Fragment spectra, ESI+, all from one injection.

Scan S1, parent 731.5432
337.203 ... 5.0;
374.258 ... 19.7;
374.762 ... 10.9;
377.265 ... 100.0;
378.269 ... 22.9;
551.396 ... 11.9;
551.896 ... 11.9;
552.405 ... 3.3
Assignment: The ion is C42H76NaO8+. Retention time: 553 s.

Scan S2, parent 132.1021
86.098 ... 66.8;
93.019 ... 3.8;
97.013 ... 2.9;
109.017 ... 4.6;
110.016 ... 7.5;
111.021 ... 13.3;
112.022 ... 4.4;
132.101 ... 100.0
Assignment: The ion is C6H14NO2+. This scan alone may not settle the call. Retention time: 563 s.

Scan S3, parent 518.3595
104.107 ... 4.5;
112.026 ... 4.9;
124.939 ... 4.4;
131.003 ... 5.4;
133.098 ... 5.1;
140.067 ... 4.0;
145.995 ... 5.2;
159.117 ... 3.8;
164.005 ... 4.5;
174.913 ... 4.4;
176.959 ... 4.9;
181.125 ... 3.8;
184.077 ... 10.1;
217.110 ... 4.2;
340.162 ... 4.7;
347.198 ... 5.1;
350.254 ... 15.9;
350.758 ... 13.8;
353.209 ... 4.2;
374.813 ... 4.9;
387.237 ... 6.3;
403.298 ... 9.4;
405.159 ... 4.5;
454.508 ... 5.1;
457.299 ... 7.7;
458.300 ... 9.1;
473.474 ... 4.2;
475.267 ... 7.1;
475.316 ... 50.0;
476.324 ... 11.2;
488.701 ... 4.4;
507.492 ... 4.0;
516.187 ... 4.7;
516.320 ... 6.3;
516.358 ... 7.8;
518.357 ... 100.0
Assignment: The ion is C25H54NNaO6P+. This ion alone may not settle the call. Retention time: 575 s.

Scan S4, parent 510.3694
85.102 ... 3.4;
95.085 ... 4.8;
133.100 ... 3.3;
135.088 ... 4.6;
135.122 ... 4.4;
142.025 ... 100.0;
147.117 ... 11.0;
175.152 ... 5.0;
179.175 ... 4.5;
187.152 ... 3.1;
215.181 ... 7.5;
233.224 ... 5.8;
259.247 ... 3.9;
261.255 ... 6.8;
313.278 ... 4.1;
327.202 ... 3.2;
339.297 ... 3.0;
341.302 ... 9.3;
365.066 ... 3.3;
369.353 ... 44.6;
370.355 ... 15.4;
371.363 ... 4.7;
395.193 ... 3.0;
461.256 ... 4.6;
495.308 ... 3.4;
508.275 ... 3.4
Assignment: The ion is C29H53NO4P+. This scan alone may not settle the call. Retention time: 556 s.

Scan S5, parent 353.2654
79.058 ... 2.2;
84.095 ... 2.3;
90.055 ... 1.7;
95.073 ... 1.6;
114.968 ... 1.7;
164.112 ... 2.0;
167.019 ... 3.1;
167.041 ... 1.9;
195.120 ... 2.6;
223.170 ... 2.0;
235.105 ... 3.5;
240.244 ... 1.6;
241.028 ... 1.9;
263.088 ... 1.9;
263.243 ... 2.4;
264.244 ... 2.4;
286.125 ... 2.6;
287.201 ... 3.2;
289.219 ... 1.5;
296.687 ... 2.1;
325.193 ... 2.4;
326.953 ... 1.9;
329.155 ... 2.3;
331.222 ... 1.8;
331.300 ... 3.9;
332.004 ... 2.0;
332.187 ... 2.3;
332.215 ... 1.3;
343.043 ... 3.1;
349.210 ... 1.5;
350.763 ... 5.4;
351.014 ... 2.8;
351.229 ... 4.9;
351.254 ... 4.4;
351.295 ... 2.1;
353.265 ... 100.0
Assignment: The ion is C19H38NaO4+. This ion alone may not settle the call. Retention time: 581 s.

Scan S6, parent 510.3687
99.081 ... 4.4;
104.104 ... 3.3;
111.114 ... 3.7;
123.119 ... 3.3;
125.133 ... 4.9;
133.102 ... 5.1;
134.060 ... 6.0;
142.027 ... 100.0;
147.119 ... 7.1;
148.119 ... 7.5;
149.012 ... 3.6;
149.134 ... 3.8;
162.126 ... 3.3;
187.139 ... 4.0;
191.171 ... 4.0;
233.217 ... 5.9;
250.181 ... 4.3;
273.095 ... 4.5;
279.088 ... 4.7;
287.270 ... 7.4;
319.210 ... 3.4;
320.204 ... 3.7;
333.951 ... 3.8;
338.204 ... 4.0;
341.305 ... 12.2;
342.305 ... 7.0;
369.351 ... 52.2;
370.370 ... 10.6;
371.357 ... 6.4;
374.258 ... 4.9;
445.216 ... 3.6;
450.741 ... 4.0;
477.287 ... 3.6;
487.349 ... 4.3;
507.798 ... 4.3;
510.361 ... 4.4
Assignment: [M+H]+ of C29H52NO4P; a weak lead is CC(C)CCCC(C)C1CCC2C3CC=C4CC(OP(=O)(O)OCCN)CCC4(C)C3CCC12C or something close to it. This scan alone may not settle the call. Retention time: 555 s.
Annotated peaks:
- 369.351: C27H45+
- 142.027: C2H9NO4P+
- 134.060: C8H8NO+
- 133.102: C10H13+
- 125.133: C9H17+
- 99.081: C6H11O+
Candidates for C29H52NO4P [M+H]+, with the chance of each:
- 0.28 CC(C)CCCC(C)C1CCC2C3CC=C4CC(OP(=O)(O)OCCN)CCC4(C)C3CCC12C
- 0.72 not listed

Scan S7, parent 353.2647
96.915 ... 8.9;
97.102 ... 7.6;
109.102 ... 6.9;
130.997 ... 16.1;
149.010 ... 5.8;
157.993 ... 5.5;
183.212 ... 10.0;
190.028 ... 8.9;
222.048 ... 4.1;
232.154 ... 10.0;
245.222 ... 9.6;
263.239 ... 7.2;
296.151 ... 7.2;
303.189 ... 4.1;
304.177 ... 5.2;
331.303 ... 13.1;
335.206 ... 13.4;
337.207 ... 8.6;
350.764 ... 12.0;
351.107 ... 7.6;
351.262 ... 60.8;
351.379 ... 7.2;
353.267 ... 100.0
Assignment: The ion is C19H38NaO4+. This ion alone may not settle the call. Retention time: 569 s.

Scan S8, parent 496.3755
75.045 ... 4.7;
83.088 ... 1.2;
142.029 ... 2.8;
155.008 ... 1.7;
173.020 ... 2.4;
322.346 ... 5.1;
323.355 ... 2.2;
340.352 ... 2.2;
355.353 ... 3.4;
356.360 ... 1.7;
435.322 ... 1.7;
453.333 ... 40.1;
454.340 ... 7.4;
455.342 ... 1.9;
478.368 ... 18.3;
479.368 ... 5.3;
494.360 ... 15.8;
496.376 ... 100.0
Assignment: The ion is C25H55NO6P+. Retention time: 575 s.

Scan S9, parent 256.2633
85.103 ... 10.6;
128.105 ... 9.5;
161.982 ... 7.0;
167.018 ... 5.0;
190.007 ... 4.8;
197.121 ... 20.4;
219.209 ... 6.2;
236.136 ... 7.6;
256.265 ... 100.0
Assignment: Best ion formula, uncertain: C16H34NO+. This scan alone may not settle the call. Retention time: 567 s.

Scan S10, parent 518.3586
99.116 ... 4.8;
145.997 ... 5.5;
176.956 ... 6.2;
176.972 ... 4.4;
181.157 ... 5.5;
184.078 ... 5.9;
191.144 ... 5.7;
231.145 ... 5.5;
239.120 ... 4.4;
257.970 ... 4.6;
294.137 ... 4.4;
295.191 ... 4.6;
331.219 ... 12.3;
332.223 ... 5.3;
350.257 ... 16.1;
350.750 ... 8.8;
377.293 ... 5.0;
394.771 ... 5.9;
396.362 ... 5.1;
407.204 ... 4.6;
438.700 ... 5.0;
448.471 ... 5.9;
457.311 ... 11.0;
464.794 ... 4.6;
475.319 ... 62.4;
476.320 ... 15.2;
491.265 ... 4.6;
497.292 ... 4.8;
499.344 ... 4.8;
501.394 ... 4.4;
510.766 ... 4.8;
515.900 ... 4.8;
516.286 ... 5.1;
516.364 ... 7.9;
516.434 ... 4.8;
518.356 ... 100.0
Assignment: The ion is C25H54NNaO6P+. This ion alone may not settle the call. Retention time: 576 s.

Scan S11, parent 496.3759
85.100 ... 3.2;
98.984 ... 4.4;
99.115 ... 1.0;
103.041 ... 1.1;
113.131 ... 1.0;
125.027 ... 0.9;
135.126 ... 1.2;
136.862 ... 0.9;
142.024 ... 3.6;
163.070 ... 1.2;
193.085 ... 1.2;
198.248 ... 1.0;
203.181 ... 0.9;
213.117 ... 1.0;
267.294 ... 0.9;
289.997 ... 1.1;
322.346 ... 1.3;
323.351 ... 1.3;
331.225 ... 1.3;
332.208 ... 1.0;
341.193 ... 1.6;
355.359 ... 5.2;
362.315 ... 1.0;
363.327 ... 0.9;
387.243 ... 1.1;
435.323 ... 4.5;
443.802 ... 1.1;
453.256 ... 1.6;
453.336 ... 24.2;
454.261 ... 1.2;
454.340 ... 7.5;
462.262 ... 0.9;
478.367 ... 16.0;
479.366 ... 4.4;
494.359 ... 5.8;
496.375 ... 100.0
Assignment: Best ion formula, uncertain: C25H55NO6P+. This scan alone may not settle the call. Retention time: 574 s.
Annotated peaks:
- 496.375: C25H55NO6P+ precursor
- 478.367: C25H53NO5P+ (H2O lost)
- 453.336: C23H50O6P+ (C2H5N lost)
- 435.323: C23H48O5P+ (C2H7NO lost)
- 355.359: C23H47O2+
- 322.346: C22H44N+
- 98.984: H4O4P+
- 85.100: C6H13+

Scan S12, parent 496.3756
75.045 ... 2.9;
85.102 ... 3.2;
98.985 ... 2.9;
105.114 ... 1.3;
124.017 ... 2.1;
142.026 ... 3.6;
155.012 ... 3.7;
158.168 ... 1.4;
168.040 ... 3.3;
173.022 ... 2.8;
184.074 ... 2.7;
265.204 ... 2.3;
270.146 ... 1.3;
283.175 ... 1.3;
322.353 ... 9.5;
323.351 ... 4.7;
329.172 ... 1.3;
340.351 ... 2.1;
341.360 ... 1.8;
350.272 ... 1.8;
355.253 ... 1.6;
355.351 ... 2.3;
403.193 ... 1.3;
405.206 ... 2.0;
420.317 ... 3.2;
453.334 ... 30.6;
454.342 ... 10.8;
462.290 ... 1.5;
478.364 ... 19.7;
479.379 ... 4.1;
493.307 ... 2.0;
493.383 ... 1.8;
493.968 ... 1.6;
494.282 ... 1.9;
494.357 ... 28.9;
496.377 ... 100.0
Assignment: The ion is C25H55NO6P+. Retention time: 576 s.

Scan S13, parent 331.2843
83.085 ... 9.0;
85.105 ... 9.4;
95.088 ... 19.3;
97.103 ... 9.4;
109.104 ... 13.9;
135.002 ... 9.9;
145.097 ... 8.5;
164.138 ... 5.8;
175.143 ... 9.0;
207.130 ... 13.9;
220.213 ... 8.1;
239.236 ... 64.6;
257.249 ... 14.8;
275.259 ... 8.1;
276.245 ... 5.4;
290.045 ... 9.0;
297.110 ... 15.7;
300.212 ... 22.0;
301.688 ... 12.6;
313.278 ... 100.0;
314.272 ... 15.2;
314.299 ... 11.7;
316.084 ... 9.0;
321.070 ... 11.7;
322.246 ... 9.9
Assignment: The ion is C19H39O4+. Retention time: 569 s.

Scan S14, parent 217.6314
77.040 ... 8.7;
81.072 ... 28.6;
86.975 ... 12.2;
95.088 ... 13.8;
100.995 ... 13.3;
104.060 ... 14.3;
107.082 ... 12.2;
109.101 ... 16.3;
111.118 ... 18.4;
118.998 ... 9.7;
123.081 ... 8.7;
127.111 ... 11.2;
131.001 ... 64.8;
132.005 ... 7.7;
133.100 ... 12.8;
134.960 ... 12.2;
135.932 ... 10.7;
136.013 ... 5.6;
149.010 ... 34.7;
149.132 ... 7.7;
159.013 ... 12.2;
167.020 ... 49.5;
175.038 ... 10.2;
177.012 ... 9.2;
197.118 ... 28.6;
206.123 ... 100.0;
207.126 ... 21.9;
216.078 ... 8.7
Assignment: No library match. Formula: undetermined. Retention time: 557 s.

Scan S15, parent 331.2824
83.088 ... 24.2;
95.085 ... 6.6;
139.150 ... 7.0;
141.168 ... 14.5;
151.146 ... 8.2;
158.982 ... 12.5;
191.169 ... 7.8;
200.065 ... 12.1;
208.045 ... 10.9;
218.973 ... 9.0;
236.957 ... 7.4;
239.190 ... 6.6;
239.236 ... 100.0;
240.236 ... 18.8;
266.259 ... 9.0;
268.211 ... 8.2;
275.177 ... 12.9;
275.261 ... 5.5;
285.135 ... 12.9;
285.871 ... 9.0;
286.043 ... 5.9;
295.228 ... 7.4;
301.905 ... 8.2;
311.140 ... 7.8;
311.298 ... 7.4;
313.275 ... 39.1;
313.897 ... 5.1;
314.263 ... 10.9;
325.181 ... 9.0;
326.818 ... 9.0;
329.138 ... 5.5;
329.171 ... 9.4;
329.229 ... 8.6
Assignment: Best ion formula, uncertain: C19H39O4+. Retention time: 568 s.

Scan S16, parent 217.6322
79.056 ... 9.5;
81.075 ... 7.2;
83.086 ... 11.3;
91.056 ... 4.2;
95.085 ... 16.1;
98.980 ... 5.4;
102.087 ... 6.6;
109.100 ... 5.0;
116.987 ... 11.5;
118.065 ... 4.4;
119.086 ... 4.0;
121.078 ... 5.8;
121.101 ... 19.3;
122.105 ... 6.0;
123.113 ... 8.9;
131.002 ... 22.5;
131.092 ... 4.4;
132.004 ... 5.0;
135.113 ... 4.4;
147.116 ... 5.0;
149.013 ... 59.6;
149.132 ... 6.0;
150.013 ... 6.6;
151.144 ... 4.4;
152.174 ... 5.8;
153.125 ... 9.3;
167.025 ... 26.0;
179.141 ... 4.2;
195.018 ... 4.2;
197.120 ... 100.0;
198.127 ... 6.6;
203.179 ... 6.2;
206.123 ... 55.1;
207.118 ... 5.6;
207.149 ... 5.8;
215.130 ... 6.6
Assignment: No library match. Formula: undetermined. Retention time: 553 s.

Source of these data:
Species: Mus musculus
Instrument: maXis
Preparation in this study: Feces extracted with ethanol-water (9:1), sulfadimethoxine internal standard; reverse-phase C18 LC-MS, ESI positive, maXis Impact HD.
Strain: C57Bl/6
Health: SI, NASH, obese
Time: 11 months
Method: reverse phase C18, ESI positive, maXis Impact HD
Antibiotics: none
Extract: ethanol-water (9:1)
Material: feces
Treatment: high-fat diet
Project: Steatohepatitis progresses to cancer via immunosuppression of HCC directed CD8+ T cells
